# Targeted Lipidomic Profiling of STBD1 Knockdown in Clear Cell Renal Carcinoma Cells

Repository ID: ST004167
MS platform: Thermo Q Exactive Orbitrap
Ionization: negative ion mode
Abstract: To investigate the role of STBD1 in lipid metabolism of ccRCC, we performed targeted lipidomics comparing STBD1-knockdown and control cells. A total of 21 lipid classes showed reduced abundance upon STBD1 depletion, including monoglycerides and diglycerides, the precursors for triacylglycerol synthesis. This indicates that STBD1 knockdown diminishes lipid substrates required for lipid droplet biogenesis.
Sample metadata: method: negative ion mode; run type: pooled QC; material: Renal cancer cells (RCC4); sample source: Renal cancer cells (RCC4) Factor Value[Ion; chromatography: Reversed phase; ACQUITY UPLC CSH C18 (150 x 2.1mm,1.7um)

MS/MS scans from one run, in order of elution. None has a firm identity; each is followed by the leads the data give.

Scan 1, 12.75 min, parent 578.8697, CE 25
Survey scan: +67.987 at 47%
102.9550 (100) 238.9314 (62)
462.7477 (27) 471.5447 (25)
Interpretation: Likely inorganic or metal-containing ion. Confidence 0.65.

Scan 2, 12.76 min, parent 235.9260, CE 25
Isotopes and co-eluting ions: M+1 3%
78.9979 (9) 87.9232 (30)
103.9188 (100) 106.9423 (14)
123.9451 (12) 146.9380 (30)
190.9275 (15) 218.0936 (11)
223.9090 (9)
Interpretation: Likely inorganic or metal-containing ion. Confidence 0.80.

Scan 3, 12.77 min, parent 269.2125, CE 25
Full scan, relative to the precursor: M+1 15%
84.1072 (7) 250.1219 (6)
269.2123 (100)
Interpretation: Composition C16H29O3-; not identified further. This scan alone may not settle the call.

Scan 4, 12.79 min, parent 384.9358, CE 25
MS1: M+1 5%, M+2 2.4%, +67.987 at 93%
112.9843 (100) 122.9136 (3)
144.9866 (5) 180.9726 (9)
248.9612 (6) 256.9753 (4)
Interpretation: Probably not a sample metabolite as such: salt cluster ion, C6O6F9Na2-. Confidence 0.96.

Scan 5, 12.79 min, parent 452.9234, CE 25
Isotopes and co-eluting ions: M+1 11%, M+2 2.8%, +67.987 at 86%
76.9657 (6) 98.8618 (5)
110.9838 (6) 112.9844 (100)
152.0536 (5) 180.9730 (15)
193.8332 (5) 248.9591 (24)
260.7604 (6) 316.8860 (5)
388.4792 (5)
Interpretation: Likely inorganic or metal-containing ion. Confidence 0.80.

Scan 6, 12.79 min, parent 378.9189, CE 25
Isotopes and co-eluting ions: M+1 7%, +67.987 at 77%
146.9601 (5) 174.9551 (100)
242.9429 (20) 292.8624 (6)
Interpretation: Likely inorganic or metal-containing ion. Confidence 0.80.

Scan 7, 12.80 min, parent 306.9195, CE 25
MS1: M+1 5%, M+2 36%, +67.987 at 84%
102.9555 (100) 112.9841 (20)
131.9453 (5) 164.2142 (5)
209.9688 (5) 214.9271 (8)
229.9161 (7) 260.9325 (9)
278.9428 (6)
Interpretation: Likely inorganic or metal-containing ion. Confidence 0.80.

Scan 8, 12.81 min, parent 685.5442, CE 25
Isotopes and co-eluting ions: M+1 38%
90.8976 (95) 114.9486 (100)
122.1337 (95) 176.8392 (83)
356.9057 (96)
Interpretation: Likely inorganic or metal-containing ion. Confidence 0.65.
